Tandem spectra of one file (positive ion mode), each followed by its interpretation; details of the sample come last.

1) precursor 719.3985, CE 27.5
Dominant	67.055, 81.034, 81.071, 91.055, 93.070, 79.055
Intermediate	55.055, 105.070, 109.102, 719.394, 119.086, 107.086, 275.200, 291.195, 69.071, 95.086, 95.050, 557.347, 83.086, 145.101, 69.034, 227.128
Losses from the precursor: C6H10O5 to 557.347. Low-mass fragments fit 145.101 C11H13+, 119.086 C9H11+, 109.102 C8H13+, 107.086 C8H11+, 105.070 C8H9+, 95.086 C7H11+, 95.050 C6H7O+, 93.070 C7H9+, 91.055 C7H7+, 83.086 C6H11+. Commonly read as 91.055 (benzyl or tropylium), though other structures fit.

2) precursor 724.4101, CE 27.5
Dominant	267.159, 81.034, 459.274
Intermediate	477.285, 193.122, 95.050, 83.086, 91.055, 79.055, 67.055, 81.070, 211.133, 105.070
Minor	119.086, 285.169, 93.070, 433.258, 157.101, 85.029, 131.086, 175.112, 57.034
Formula candidates: C38H64NO8P2+ (96% of fragment height). Low-mass fragments fit 157.101 C12H13+, 131.086 C10H11+, 119.086 C9H11+, 105.070 C8H9+, 95.050 C6H7O+, 93.070 C7H9+, 91.055 C7H7+, 85.029 C4H5O2+, 83.086 C6H11+, 81.070 C6H9+. Commonly read as 91.055 (benzyl or tropylium), though other structures fit.

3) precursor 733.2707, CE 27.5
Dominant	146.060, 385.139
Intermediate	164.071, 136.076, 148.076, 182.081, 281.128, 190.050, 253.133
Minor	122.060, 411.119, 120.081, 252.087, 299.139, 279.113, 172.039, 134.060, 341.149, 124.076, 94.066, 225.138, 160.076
Likely formula C37H40N4O12 ([M+H]+, ion C37H41N4O12+). Class: Tetrapyrroles and derivatives.
Peak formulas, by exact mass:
m/z 411.119 C21H19N2O7+
m/z 385.139 C20H21N2O6+
m/z 299.139 C17H19N2O3+
m/z 281.128 C17H17N2O2+
m/z 279.113 C17H15N2O2+
m/z 253.133 C16H17N2O+
m/z 252.087 C12H14NO5+
m/z 225.138 C15H17N2+
m/z 190.050 C10H8NO3+
m/z 182.081 C9H12NO3+
m/z 172.039 C10H6NO2+
m/z 164.071 C9H10NO2+
m/z 160.076 C10H10NO+
m/z 148.076 C9H10NO+
m/z 146.060 C9H8NO+
m/z 136.076 C8H10NO+
m/z 134.060 C8H8NO+
m/z 124.076 C7H10NO+
m/z 122.060 C7H8NO+
m/z 120.081 C8H10N+
m/z 94.066 C6H8N+

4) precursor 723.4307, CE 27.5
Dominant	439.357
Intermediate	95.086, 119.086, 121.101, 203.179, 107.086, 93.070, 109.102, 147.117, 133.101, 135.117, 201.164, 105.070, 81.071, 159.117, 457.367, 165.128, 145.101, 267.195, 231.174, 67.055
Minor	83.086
Likely formula C39H62O12 ([M+H]+, ion C39H63O12+).
Peak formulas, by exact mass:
m/z 457.367 C30H49O3+
m/z 439.357 C30H47O2+
m/z 267.195 C16H27O3+
m/z 231.174 C16H23O+
m/z 203.179 C15H23+
m/z 201.164 C15H21+
m/z 165.128 C11H17O+
m/z 159.117 C12H15+
m/z 147.117 C11H15+
m/z 145.101 C11H13+
m/z 135.117 C10H15+
m/z 133.101 C10H13+
m/z 121.101 C9H13+
m/z 119.086 C9H11+
m/z 109.102 C8H13+
m/z 107.086 C8H11+
m/z 105.070 C8H9+
m/z 95.086 C7H11+
m/z 93.070 C7H9+
m/z 83.086 C6H11+
m/z 81.071 C6H9+
m/z 67.055 C5H7+

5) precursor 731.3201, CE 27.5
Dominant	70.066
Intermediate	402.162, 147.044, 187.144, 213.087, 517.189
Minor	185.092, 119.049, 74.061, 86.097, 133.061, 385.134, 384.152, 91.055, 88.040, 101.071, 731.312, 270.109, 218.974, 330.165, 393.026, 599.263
Low-mass fragments fit 101.071 C4H9N2O+, 91.055 C7H7+.

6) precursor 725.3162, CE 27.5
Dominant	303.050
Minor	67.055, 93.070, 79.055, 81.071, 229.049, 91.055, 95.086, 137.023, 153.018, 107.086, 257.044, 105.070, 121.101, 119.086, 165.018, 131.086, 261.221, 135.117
Likely CCC=CCC=CCC=CCCCCCCCC(=O)OCC1OC(Oc2c(-c3ccc(O)c(O)c3)oc3cc(O)cc(O)c3c2=O)C(O)C(O)C1O or a close isomer (C39H48O13, [M+H]+).
Peak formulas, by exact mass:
m/z 303.050 C15H11O7+
m/z 229.049 C13H9O4+
m/z 93.070 C7H9+
m/z 81.071 C6H9+
m/z 79.055 C6H7+
m/z 67.055 C5H7+
Structure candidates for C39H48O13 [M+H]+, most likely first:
CCC=CCC=CCC=CCCCCCCCC(=O)OCC1OC(Oc2c(-c3ccc(O)c(O)c3)oc3cc(O)cc(O)c3c2=O)C(O)C(O)C1O 0.74
not listed 0.26

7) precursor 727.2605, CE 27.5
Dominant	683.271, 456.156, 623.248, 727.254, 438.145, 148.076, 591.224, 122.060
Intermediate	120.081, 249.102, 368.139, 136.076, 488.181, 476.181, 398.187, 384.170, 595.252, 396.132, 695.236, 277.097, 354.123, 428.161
Formula candidates: C38H39N4O11+ (100% of fragment height). Losses from the precursor: CH4O to 695.236, CO2 to 683.271. Low-mass fragments fit 136.076 C8H10NO+, 122.060 C7H8NO+, 120.081 C8H10N+. Commonly read as 136.076 (tyrosine immonium), 120.081 (phenylalanine immonium), though other structures fit.

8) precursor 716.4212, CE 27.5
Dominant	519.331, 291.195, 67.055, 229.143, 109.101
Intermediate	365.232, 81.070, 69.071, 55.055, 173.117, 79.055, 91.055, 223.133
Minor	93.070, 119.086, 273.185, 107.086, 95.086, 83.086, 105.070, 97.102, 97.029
Tentative composition C36H62NO13+.
Peak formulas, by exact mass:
m/z 519.331 C30H47O7+
m/z 365.232 C21H33O5+
m/z 291.195 C18H27O3+
m/z 273.185 C18H25O2+
m/z 229.143 C12H21O4+
m/z 223.133 C13H19O3+
m/z 173.117 C9H17O3+
m/z 119.086 C9H11+
m/z 109.101 C8H13+
m/z 107.086 C8H11+
m/z 105.070 C8H9+
m/z 97.102 C7H13+
m/z 97.029 C5H5O2+
m/z 95.086 C7H11+
m/z 93.070 C7H9+
m/z 91.055 C7H7+
m/z 83.086 C6H11+
m/z 81.070 C6H9+
m/z 79.055 C6H7+
m/z 69.071 C5H9+
m/z 67.055 C5H7+
m/z 55.055 C4H7+

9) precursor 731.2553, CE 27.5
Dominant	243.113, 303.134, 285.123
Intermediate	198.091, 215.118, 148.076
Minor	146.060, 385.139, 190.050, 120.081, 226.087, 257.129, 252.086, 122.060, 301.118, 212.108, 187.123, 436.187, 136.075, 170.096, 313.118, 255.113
Formula candidates: C37H39N4O12+ (100% of fragment height). Low-mass fragments fit 122.060 C7H8NO+, 120.081 C8H10N+.

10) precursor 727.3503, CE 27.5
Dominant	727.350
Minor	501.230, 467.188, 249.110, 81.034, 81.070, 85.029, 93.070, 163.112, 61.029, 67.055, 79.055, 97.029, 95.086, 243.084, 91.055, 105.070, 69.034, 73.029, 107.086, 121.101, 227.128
Formula candidates: C34H56NaO15+ (77% of fragment height). Low-mass fragments fit 163.112 C11H15O+, 121.101 C9H13+, 107.086 C8H11+, 105.070 C8H9+, 97.029 C5H5O2+, 95.086 C7H11+, 93.070 C7H9+, 91.055 C7H7+, 85.029 C4H5O2+, 81.034 C5H5O+, 79.055 C6H7+. Commonly read as 91.055 (benzyl or tropylium), though other structures fit.

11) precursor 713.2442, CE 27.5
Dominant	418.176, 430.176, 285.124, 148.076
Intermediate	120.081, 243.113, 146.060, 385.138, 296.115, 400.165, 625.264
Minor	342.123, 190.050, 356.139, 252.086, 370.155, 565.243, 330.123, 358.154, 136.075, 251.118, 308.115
Low-mass fragments fit 136.075 C8H10NO+, 120.081 C8H10N+. Commonly read as 120.081 (phenylalanine immonium), though other structures fit.

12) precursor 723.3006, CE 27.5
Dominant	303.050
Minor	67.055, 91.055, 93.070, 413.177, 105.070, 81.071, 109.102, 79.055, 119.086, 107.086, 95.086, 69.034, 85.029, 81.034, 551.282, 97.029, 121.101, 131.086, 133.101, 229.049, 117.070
Low-mass fragments fit 119.086 C9H11+, 109.102 C8H13+, 107.086 C8H11+, 105.070 C8H9+, 95.086 C7H11+, 93.070 C7H9+, 91.055 C7H7+.

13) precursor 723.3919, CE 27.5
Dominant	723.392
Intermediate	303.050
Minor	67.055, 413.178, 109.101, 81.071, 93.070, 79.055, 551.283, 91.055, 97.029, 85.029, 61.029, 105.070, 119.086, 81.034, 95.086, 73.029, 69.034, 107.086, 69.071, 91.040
Low-mass fragments fit 119.086 C9H11+, 109.101 C8H13+, 107.086 C8H11+, 105.070 C8H9+, 97.029 C5H5O2+, 95.086 C7H11+, 93.070 C7H9+, 91.055 C7H7+, 91.040 C3H7O3+, 85.029 C4H5O2+. Commonly read as 91.055 (benzyl or tropylium), though other structures fit.

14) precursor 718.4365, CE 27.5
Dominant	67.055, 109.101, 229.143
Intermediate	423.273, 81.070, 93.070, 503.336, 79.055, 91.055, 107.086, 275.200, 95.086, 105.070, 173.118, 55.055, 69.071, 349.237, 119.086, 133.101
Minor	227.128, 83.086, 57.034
Likely formula C36H60O13 ([M+NH4]+, ion C36H64NO13+).
Peak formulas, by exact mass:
m/z 423.273 C24H39O6+
m/z 349.237 C21H33O4+
m/z 229.143 C12H21O4+
m/z 227.128 C12H19O4+
m/z 173.118 C9H17O3+
m/z 133.101 C10H13+
m/z 119.086 C9H11+
m/z 109.101 C8H13+
m/z 107.086 C8H11+
m/z 105.070 C8H9+
m/z 95.086 C7H11+
m/z 93.070 C7H9+
m/z 91.055 C7H7+
m/z 83.086 C6H11+
m/z 81.070 C6H9+
m/z 79.055 C6H7+
m/z 69.071 C5H9+
m/z 67.055 C5H7+
m/z 57.034 C3H5O+
m/z 55.055 C4H7+

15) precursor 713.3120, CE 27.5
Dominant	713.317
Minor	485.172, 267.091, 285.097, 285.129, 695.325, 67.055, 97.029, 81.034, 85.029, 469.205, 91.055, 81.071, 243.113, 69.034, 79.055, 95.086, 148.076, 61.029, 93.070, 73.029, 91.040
Low-mass fragments fit 97.029 C5H5O2+, 95.086 C7H11+, 93.070 C7H9+, 91.055 C7H7+, 91.040 C3H7O3+, 81.034 C5H5O+, 79.055 C6H7+. Commonly read as 91.055 (benzyl or tropylium), though other structures fit.

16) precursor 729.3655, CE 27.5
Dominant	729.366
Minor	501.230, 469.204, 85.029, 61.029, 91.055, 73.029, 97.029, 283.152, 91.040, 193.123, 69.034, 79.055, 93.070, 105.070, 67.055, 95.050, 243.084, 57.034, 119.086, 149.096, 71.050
Low-mass fragments fit 149.096 C10H13O+, 119.086 C9H11+, 105.070 C8H9+, 97.029 C5H5O2+, 95.050 C6H7O+, 93.070 C7H9+, 91.055 C7H7+, 85.029 C4H5O2+. Commonly read as 91.055 (benzyl or tropylium), though other structures fit.

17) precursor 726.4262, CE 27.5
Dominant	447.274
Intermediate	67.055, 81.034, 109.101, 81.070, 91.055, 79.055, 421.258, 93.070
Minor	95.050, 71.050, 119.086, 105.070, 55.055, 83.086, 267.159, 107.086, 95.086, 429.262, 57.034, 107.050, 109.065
Low-mass fragments fit 119.086 C9H11+, 109.101 C8H13+, 109.065 C7H9O+, 107.086 C8H11+, 107.050 C7H7O+, 105.070 C8H9+, 95.086 C7H11+, 95.050 C6H7O+, 93.070 C7H9+, 91.055 C7H7+, 83.086 C6H11+, 81.070 C6H9+. Commonly read as 91.055 (benzyl or tropylium), though other structures fit.

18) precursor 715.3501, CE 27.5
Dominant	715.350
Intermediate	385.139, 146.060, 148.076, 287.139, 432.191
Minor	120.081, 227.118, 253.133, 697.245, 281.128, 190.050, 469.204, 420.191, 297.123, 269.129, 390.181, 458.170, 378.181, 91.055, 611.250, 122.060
Low-mass fragments fit 148.076 C9H10NO+, 122.060 C7H8NO+, 120.081 C8H10N+, 91.055 C7H7+. Commonly read as 120.081 (phenylalanine immonium), though other structures fit.

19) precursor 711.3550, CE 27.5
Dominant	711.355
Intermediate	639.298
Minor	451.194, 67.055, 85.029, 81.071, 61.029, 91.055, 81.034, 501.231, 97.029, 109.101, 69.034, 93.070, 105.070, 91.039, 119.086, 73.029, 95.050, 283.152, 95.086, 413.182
Low-mass fragments fit 119.086 C9H11+, 109.101 C8H13+, 105.070 C8H9+, 97.029 C5H5O2+, 95.086 C7H11+, 95.050 C6H7O+, 93.070 C7H9+, 91.055 C7H7+, 91.039 C3H7O3+. Commonly read as 91.055 (benzyl or tropylium), though other structures fit.

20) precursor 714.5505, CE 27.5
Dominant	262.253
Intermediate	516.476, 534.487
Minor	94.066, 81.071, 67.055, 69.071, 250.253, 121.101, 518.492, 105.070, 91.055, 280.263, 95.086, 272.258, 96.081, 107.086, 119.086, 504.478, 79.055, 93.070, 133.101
A weak lead: HexCer 34:2;O3, C40H75NO9, [M+H]+.
Peak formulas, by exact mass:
m/z 534.487 C34H64NO3+
m/z 516.476 C34H62NO2+
m/z 504.478 C33H62NO2+
m/z 280.263 C18H34NO+
m/z 272.258 C16H34NO2+
m/z 262.253 C18H32N+
m/z 250.253 C17H32N+
m/z 133.101 C10H13+
m/z 121.101 C9H13+
m/z 119.086 C9H11+
m/z 107.086 C8H11+
m/z 105.070 C8H9+
m/z 96.081 C6H10N+
m/z 95.086 C7H11+
m/z 94.066 C6H8N+
m/z 93.070 C7H9+
m/z 91.055 C7H7+
m/z 81.071 C6H9+
m/z 79.055 C6H7+
m/z 69.071 C5H9+
m/z 67.055 C5H7+

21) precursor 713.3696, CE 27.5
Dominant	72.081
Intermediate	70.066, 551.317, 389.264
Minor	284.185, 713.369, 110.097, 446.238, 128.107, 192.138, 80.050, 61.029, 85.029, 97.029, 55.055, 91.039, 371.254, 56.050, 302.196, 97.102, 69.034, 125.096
Losses from the precursor: C6H10O5 to 551.317, C12H20O10 to 389.264. Low-mass fragments fit 110.097 C7H12N+.

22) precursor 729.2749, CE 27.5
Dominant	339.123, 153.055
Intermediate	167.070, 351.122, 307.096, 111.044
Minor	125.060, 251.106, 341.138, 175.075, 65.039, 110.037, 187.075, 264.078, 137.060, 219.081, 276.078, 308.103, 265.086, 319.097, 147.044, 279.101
Tentative composition C37H45O15+.
Peak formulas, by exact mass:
m/z 351.122 C21H19O5+
m/z 341.138 C20H21O5+
m/z 339.123 C20H19O5+
m/z 319.097 C20H15O4+
m/z 307.096 C19H15O4+
m/z 279.101 C18H15O3+
m/z 265.086 C17H13O3+
m/z 251.106 C17H15O2+
m/z 219.081 C16H11O+
m/z 187.075 C12H11O2+
m/z 175.075 C11H11O2+
m/z 167.070 C9H11O3+
m/z 153.055 C8H9O3+
m/z 147.044 C9H7O2+
m/z 137.060 C8H9O2+
m/z 125.060 C7H9O2+
m/z 111.044 C6H7O2+
m/z 110.037 C6H6O2+•
m/z 65.039 C5H5+

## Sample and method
Study organism: Vachellia farnesiana
MS platform: Q Exactive
Project: Reference metabolome of Vachellia farnesiana, several tissues, redundant spectra removed
